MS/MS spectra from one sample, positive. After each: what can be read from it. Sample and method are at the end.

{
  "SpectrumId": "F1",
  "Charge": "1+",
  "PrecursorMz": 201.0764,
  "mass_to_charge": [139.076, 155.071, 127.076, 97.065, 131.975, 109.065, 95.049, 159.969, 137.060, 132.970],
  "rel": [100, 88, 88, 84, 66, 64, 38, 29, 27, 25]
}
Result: Precursor loses CH2O2 to 155.071, CH2O2 + H2O to 137.060, C2H2O3 to 127.076. Low-mass fragments fit 155.071 C8H11O3+, 139.076 C8H11O2+, 137.060 C8H9O2+, 127.076 C7H11O2+, 109.065 C7H9O+, 97.065 C6H9O+, 95.049 C6H7O+. It comes off at 0.7 min.

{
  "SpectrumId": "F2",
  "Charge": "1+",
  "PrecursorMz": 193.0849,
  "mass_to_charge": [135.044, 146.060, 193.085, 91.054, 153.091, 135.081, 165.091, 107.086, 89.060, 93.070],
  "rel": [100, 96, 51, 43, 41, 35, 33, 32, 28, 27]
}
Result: Precursor loses CO to 165.091, C3H2O3 to 107.086. Low-mass fragments fit 153.091 C9H13O2+, 135.081 C9H11O+, 107.086 C8H11+, 93.070 C7H9+, 91.054 C7H7+, 89.060 C4H9O2+. It comes off at 2.4 min.

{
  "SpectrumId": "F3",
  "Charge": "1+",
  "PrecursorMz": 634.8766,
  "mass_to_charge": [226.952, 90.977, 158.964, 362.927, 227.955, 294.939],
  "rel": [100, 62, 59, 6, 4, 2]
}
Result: Reads as inorganic or metal-containing ion. (p = 0.80). It comes off at 8.2 min.

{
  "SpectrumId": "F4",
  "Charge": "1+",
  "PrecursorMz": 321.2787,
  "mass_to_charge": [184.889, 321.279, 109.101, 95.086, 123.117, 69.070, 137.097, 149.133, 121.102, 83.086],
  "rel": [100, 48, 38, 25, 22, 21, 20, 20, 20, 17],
  "ann": ["", "precursor", "C8H13+", "C7H11+", "C9H15+", "C5H9+", "", "C11H17+", "", "C6H11+"]
}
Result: Tentative composition C21H37O2+. (p = 0.83). It comes off at 6.1 min.

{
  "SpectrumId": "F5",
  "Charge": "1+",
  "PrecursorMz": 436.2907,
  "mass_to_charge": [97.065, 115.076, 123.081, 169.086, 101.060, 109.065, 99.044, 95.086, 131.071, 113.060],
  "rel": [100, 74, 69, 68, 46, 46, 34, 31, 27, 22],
  "ann": ["C6H9O+", "C6H11O2+", "", "C9H13O3+", "C5H9O2+", "C7H9O+", "C5H7O2+", "C7H11+", "C6H11O3+", "C6H9O2+"]
}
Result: Tentative composition C21H42NO8+. (p = 0.80). It comes off at 2.9 min.
Structure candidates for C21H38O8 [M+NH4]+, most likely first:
- 0.27 erythronolide A, CCC1OC(=O)C(C)C(O)C(C)C(O)C(C)(O)CC(C)C(=O)C(C)C(O)C1(C)O
- 0.05 C=CC(C)(O)CCC(C)=CCCC(O)C(C)(C)OC1OC(CO)C(O)C(O)C1O
- 0.04 CCC1OC(=O)C(C)C(O)C(C)C(O)C(C)(O)CC(C)C(O)C(C)C(=O)C1(C)O
- 0.64 other

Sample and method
Organism: Mus musculus
Mass spectrometer: Q Exactive
Sample: material: feces; treatment: mono-colonized with Bacteroides dorei
Title: Mono-Colonized GF Reporter Mice
Accession: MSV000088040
